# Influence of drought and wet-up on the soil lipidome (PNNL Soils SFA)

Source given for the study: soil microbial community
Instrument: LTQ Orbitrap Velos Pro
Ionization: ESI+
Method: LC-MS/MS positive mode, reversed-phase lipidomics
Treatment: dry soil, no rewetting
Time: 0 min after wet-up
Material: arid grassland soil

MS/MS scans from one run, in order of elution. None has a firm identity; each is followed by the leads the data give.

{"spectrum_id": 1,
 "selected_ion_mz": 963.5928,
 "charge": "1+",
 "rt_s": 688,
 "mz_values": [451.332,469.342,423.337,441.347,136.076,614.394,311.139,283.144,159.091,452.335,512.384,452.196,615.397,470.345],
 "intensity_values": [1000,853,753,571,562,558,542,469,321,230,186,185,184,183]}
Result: By mass alone: 159.091 C10H11N2+, 136.076 C8H10NO+. No formula scored well. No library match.

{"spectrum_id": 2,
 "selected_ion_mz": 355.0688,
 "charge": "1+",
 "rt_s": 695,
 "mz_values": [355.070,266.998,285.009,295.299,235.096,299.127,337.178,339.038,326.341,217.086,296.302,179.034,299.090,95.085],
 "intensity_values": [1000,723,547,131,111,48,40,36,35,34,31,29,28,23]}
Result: Reads as siloxane background ion. (p = 0.95)

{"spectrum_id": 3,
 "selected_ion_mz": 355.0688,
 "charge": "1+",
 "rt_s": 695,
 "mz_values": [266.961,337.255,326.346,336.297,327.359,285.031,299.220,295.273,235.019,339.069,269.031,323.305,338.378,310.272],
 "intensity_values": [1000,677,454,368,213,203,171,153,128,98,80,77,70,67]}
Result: Reads as siloxane background ion. A better scan would help confirm this. (p = 0.93)

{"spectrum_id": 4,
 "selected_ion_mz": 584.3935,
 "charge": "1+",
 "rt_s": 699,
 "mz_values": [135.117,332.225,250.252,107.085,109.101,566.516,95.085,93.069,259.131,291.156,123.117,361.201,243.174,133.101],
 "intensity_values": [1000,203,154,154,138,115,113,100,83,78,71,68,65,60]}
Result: By mass alone: 135.117 C10H15+, 133.101 C10H13+, 123.117 C9H15+, 109.101 C8H13+, 107.085 C8H11+, 95.085 C7H11+, 93.069 C7H9+. No formula scored well. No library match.

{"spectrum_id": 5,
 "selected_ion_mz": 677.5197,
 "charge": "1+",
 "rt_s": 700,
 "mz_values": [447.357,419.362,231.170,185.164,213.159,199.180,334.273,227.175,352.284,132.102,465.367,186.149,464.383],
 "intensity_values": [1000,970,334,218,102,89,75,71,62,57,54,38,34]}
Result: By mass alone: 132.102 C6H14NO2+. Tentative formulas, best first: C36H74N2O7P+ (score 0.23, explains 98%). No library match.

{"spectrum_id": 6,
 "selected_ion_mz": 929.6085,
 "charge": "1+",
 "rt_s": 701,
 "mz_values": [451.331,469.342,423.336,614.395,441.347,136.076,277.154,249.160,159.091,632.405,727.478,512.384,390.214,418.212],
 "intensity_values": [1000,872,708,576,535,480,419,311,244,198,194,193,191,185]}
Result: By mass alone: 159.091 C10H11N2+, 136.076 C8H10NO+. No formula scored well. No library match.

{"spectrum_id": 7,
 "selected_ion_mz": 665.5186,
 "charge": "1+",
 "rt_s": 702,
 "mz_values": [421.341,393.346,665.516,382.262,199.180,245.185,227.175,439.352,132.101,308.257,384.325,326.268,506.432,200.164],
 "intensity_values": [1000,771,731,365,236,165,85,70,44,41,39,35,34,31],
 "ann": ["C25H45N2O3+","C24H45N2O2+","C37H69N4O6+ (precursor)","","C11H23N2O+","C12H25N2O3+","C12H23N2O2+","C25H47N2O4+","C6H14NO2+","C19H34NO2+","","","",""]}
Result: Likely formula C37H68N4O6 ([M+H]+, ion C37H69N4O6+). Likely class: Peptidomimetics. (p = 0.90)

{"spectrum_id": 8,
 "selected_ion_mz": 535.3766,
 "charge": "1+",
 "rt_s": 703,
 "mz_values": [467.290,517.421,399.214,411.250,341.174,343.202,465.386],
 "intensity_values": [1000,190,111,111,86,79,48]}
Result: Ion formula probably C35H51O4+. A better scan would help confirm this. Some main peaks are unassigned, so the spectrum may be mixed.

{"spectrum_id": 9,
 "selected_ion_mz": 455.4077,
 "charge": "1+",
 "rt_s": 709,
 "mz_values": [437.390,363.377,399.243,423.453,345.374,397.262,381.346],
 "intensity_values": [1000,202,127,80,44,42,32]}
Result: Ion formula probably C28H55O4+. A better scan would help confirm this. Some main peaks are unassigned, so the spectrum may be mixed.

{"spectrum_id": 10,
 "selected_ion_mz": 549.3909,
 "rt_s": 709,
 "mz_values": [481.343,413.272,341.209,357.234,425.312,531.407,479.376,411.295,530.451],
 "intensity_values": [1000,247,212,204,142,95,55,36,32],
 "ann": ["C35H45O+ loss of CH8O3","","C22H29O3+","","","","","",""]}
Result: Ion formula probably C36H53O4+. Likely class: Prenol lipids. A better scan would help confirm this. (p = 0.78)

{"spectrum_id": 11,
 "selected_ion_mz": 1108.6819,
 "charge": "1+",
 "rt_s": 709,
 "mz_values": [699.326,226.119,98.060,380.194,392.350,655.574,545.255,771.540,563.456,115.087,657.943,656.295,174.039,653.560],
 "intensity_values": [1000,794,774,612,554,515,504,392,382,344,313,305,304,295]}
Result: By mass alone: 115.087 C5H11N2O+, 98.060 C5H8NO+. No formula scored well. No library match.

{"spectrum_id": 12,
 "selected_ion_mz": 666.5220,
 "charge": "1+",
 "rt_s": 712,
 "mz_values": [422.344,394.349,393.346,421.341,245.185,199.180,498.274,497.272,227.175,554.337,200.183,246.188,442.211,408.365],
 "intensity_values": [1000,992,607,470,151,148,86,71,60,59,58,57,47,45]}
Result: Likely formula C37H68N4O6 ([M+H]+, ion C37H69N4O6+). The selected precursor is its M+1 isotope peak. (p = 0.73)

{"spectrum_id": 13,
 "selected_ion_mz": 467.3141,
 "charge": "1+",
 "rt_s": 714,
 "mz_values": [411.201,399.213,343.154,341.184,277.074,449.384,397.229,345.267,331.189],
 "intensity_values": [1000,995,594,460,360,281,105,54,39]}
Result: Ion formula probably C30H43O4+. A better scan would help confirm this. Some main peaks are unassigned, so the spectrum may be mixed.

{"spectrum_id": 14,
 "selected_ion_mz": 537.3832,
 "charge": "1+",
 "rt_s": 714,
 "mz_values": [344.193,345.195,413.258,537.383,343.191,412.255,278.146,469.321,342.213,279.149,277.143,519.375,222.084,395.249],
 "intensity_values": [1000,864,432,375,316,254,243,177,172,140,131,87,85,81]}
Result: Ion formula probably C35H51O4+. The selected precursor is its M+2 isotope peak.

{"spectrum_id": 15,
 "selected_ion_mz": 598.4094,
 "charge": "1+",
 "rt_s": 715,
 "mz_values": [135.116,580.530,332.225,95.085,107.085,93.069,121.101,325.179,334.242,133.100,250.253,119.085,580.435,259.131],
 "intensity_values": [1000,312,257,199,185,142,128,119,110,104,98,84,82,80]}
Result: By mass alone: 135.116 C10H15+, 133.100 C10H13+, 121.101 C9H13+, 119.085 C9H11+, 107.085 C8H11+, 95.085 C7H11+, 93.069 C7H9+. No formula scored well. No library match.
